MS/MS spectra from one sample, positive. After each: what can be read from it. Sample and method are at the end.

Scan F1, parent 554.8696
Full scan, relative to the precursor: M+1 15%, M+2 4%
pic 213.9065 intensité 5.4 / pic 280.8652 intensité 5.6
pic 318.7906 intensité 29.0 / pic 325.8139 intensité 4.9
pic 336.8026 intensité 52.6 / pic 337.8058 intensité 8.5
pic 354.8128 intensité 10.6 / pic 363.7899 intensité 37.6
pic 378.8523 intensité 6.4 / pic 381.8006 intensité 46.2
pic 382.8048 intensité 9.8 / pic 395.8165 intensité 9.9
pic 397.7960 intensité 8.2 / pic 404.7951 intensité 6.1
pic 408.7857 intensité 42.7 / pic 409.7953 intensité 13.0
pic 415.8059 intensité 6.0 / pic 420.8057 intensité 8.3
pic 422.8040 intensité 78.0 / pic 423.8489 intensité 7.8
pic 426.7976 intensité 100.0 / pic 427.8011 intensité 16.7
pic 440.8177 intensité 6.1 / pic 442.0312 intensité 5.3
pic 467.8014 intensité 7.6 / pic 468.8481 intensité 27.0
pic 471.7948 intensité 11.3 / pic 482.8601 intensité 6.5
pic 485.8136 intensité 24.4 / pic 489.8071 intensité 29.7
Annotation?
Reads as inorganic or metal-containing ion. Confidence 0.80. Retention 155 s. CE 30.

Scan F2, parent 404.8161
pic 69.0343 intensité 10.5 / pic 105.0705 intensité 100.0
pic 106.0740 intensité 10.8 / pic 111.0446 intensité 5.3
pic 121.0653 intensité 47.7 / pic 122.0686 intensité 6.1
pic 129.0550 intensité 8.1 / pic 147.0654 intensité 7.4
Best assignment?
Reads as inorganic or metal-containing ion. This scan alone may not settle the call. Confidence 0.78. The spectrum may be mixed. Retention 167 s. CE 30.

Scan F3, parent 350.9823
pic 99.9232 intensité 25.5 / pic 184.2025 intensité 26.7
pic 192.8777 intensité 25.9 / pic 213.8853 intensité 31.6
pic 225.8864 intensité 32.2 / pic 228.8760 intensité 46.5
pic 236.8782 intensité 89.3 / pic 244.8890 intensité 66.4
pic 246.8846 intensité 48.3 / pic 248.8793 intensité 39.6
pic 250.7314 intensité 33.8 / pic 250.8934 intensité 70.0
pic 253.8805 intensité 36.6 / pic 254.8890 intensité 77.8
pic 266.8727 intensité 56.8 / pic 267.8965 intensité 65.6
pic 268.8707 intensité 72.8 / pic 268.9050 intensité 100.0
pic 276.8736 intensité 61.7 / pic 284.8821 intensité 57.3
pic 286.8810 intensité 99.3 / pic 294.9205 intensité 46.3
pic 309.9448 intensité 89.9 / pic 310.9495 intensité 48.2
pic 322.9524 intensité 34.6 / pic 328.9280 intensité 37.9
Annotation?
Reads as inorganic or metal-containing ion. Confidence 0.65. Retention 159 s. CE 30.

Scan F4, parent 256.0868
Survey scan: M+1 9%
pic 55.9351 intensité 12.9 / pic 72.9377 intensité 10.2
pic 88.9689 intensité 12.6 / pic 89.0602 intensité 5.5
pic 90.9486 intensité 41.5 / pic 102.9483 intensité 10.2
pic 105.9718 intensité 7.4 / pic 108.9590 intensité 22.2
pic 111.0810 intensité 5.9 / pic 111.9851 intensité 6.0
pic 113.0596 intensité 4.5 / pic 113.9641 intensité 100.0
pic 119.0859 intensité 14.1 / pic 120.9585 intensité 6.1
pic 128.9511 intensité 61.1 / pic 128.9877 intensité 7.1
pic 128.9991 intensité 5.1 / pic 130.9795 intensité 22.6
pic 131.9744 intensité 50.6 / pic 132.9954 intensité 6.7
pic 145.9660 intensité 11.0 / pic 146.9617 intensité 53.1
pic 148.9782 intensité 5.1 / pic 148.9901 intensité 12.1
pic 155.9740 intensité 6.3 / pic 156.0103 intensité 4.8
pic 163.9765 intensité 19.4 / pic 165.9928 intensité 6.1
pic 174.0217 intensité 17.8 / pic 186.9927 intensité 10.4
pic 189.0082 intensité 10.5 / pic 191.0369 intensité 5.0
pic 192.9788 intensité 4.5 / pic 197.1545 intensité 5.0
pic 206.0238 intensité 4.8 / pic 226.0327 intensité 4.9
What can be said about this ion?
Probably not a sample metabolite as such: iron adduct ion, FeC10H20N2O2+. Confidence 0.95. Retention 167 s. CE 30.

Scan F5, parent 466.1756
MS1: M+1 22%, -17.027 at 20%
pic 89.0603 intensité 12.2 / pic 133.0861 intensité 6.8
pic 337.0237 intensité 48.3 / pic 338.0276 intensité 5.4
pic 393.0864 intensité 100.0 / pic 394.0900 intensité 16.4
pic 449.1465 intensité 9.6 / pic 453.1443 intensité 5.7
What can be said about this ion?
Not annotated. Retention 163 s. CE 30.

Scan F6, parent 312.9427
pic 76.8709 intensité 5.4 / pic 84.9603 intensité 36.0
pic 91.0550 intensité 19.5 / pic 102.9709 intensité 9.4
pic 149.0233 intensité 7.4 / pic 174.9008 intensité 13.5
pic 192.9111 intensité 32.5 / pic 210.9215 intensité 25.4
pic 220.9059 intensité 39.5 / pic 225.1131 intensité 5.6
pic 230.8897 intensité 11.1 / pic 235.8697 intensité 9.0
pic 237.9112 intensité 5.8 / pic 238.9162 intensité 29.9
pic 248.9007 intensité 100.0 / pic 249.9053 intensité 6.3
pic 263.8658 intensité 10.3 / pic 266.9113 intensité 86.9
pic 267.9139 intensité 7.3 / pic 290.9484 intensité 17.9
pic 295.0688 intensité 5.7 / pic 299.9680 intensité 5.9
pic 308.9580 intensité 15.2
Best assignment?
Reads as inorganic or metal-containing ion. Confidence 0.80. Retention 166 s. CE 30.

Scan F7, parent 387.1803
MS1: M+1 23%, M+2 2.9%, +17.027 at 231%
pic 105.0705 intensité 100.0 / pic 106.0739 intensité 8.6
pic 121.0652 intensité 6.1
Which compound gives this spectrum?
[M+H]+ of C22H26O6; best candidate, uncertain: Cc1ccc(C2OC3COC(c4ccc(C)cc4)OC3C(C(O)CO)O2)cc1. Confidence 0.51. Retention 159 s. CE 30.
Possible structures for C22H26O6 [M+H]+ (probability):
- Cc1ccc(C2OC3COC(c4ccc(C)cc4)OC3C(C(O)CO)O2)cc1, p=0.51
- Cc1ccc(C2OCC(C3OC(c4ccc(C)cc4)OC3C(O)CO)O2)cc1, p=0.05
- Cc1ccc(C2OCC(C(O)C(O)C3COC(c4ccc(C)cc4)O3)O2)cc1, p=0.04
- other, p=0.40

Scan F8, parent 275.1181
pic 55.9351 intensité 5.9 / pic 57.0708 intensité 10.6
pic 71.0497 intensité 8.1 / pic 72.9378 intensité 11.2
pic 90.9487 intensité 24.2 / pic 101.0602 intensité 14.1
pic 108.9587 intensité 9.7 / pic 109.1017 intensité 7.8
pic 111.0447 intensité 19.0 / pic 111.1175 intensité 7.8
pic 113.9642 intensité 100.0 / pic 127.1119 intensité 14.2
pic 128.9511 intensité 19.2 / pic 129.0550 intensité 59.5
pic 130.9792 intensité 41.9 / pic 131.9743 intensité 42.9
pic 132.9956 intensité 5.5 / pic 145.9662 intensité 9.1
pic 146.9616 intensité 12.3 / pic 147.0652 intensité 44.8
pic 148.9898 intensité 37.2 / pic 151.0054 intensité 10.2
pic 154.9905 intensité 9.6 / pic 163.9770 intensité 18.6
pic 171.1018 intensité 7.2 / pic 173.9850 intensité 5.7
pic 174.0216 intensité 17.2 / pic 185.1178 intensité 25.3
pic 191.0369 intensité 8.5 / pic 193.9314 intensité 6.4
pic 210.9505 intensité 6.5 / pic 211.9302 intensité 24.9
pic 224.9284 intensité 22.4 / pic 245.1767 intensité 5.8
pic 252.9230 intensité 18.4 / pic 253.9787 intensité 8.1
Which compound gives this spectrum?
Probably not a sample metabolite as such: iron adduct ion, FeC11H25NO3+. Confidence 0.91. Retention 171 s. CE 30.

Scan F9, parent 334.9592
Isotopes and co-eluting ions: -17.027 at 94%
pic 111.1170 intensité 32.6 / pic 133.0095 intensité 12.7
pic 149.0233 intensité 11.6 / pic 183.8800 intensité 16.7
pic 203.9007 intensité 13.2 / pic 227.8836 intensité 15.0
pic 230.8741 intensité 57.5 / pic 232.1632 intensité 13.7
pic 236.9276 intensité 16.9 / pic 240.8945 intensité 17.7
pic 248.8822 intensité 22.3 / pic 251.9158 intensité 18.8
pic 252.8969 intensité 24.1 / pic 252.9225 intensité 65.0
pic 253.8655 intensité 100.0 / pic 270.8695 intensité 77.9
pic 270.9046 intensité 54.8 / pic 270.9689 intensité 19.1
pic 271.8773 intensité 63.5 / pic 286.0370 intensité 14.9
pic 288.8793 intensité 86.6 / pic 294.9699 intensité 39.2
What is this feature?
Reads as inorganic or metal-containing ion. Confidence 0.80. Retention 169 s. CE 30.

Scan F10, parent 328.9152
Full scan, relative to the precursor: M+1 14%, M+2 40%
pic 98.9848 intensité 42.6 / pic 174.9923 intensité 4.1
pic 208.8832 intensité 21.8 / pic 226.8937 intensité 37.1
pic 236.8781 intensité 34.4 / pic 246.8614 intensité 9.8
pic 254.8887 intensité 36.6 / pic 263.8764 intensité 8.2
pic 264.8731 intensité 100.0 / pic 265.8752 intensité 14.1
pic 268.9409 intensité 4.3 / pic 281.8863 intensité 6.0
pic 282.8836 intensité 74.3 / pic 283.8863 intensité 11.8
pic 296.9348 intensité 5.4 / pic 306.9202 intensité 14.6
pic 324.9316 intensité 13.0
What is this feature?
Reads as inorganic or metal-containing ion. Confidence 0.80. Retention 162 s. CE 30.

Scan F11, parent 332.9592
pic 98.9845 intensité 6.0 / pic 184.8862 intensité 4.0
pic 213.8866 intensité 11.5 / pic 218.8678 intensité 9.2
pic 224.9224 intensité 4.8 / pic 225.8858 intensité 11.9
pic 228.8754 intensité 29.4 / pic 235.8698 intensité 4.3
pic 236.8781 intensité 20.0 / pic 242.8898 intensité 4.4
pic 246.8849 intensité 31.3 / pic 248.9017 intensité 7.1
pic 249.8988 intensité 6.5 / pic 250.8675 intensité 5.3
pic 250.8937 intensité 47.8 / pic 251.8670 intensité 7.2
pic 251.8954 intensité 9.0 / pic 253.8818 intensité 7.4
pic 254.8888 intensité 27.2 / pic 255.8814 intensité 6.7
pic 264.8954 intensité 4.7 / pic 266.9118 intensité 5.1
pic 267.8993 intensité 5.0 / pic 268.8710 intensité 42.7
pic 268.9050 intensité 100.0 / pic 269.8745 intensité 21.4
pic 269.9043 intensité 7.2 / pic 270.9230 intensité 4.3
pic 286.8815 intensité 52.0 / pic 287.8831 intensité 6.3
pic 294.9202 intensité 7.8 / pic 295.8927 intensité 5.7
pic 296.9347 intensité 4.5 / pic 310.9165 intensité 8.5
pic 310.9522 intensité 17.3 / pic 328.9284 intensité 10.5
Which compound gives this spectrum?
Reads as inorganic or metal-containing ion. Confidence 0.80. Retention 163 s. CE 30.

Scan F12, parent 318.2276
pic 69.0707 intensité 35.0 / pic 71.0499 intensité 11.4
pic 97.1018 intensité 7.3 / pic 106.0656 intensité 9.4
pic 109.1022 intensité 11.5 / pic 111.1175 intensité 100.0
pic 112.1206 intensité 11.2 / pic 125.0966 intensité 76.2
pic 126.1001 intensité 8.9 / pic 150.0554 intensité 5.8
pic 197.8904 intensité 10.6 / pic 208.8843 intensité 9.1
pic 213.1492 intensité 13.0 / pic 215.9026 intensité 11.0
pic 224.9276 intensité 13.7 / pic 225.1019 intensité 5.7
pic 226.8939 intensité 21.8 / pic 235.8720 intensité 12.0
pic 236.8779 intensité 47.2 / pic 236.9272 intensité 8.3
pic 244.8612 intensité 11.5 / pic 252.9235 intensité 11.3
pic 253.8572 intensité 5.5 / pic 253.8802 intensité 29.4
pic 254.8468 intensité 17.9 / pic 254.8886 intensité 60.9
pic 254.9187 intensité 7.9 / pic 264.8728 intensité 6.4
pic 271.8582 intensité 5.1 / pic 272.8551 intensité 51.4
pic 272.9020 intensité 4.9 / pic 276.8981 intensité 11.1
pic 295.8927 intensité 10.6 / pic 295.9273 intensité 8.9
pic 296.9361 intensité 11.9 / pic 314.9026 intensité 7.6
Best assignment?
Likely formula C16H28O5 ([M+NH4]+, ion C16H32NO5+). Much of the strong signal is not assigned to this ion. The spectrum may be mixed. Retention 162 s. CE 30.

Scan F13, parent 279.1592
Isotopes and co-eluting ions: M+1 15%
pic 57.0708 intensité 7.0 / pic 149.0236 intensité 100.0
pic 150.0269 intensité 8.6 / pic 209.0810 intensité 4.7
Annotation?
[M+H]+ of C16H22O4; a weak lead is Dibutyl phthalate, CCCCOC(=O)c1ccccc1C(=O)OCCCC or something close to it. Class: Benzene and substituted derivatives. Confidence 0.55. Retention 157 s. CE 30.
Possible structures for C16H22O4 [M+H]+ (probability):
- Dibutyl phthalate, CCCCOC(=O)c1ccccc1C(=O)OCCCC, p=0.55
- Diisobutyl phthalate, CC(C)COC(=O)c1ccccc1C(=O)OCC(C)C, p=0.11
- other, p=0.34

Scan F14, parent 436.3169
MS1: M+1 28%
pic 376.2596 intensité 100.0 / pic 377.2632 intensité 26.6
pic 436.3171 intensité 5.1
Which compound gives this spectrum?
Tentative formulas, best first: C24H42N3O4+ (score 0.54, explains 49%). The first would be C24H41N3O4 as [M+H]+. Retention 169 s. CE 30.

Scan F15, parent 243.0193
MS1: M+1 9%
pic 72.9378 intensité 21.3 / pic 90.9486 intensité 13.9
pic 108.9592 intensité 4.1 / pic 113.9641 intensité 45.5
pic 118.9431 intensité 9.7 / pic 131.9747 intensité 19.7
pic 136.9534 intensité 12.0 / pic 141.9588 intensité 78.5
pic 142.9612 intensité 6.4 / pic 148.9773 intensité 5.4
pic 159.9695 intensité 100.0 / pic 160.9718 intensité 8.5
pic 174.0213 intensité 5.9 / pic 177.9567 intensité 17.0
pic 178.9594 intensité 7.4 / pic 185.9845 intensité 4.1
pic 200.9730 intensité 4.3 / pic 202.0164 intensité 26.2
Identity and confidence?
Reads as inorganic or metal-containing ion. Confidence 0.80. Retention 166 s. CE 30.

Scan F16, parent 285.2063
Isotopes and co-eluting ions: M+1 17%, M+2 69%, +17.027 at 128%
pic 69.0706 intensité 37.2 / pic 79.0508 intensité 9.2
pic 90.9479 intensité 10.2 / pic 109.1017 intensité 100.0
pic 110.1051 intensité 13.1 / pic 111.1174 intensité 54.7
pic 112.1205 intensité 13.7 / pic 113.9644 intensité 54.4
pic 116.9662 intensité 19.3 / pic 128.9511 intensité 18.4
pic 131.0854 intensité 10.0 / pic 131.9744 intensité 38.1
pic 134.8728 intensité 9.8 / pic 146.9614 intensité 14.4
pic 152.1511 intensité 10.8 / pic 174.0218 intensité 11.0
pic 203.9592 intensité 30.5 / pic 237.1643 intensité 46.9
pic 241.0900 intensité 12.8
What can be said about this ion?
No annotation. Retention 169 s. CE 30.

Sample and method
Organism listed for the study: Reticulitermes speratus
MS platform: Q Exactive
Sample: organism: Reticulitermes speratus; isolate: KF_MT548; tissue: King food
Repository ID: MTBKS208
